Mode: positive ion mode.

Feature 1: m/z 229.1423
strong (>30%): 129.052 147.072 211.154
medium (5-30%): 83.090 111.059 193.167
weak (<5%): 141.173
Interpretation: Tentative composition C12H21O4+. A better scan would help confirm this. Some main peaks are unassigned, so the spectrum may be mixed. Eluted at 7 s.

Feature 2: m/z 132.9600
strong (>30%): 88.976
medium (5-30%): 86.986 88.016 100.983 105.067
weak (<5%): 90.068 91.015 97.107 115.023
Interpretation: Reads as inorganic or metal-containing ion. A better scan would help confirm this. Eluted at 12 s.

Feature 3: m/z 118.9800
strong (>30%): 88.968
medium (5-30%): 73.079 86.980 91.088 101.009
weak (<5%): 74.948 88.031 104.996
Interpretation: Reads as inorganic or metal-containing ion. Eluted at 21 s.

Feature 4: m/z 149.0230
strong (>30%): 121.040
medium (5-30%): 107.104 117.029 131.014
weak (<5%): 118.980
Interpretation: Tentative composition C8H5O3+. A better scan would help confirm this. Some main peaks are unassigned, so the spectrum may be mixed. Eluted at 26 s.

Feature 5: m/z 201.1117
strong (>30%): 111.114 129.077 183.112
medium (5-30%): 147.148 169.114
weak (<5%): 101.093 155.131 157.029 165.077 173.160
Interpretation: Tentative composition C10H17O4+. A better scan would help confirm this. Some main peaks are unassigned, so the spectrum may be mixed. Eluted at 34 s.

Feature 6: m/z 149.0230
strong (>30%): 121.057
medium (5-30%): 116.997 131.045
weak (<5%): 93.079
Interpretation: Tentative composition C8H5O3+. A better scan would help confirm this. Some main peaks are unassigned, so the spectrum may be mixed. Eluted at 58 s.

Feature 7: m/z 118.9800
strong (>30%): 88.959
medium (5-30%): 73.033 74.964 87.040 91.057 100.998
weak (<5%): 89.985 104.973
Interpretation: Reads as inorganic or metal-containing ion. A better scan would help confirm this. Eluted at 63 s.

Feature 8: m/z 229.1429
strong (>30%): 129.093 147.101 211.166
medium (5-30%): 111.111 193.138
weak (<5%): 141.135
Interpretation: Tentative composition C12H21O4+. A better scan would help confirm this. Some main peaks are unassigned, so the spectrum may be mixed. Eluted at 66 s.

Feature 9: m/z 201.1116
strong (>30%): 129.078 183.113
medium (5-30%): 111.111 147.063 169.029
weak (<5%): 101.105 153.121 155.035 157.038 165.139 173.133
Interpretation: Tentative composition C10H17O4+. A better scan would help confirm this. Some main peaks are unassigned, so the spectrum may be mixed. Eluted at 66 s.

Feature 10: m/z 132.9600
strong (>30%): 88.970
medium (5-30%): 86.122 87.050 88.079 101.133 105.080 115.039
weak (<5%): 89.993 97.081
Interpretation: Reads as inorganic or metal-containing ion. A better scan would help confirm this. Eluted at 84 s.

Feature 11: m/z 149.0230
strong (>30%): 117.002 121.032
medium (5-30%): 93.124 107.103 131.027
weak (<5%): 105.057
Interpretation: Tentative composition C8H5O3+. A better scan would help confirm this. Eluted at 89 s.

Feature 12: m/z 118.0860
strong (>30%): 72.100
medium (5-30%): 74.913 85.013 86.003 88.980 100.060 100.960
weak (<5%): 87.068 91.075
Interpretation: Tentative composition C5H12NO2+. Some main peaks are unassigned, so the spectrum may be mixed. Eluted at 89 s.

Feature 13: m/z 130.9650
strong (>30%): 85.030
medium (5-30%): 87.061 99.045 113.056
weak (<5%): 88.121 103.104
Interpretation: Reads as inorganic or metal-containing ion. A better scan would help confirm this. Eluted at 90 s.

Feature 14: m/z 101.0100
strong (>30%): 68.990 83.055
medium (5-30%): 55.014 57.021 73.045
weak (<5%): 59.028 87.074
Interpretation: Reads as inorganic or metal-containing ion. A better scan would help confirm this. Eluted at 90 s.

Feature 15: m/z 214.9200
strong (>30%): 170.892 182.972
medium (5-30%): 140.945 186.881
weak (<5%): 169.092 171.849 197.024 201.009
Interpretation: Reads as inorganic or metal-containing ion. A better scan would help confirm this. Eluted at 97 s.

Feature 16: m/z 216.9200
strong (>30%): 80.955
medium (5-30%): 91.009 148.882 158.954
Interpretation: Reads as inorganic or metal-containing ion. A better scan would help confirm this. Eluted at 108 s.

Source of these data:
Organism: Homo sapiens
MS platform: LTQ Orbitrap Velos (Thermo Scientific)
Material: maternal plasma
Data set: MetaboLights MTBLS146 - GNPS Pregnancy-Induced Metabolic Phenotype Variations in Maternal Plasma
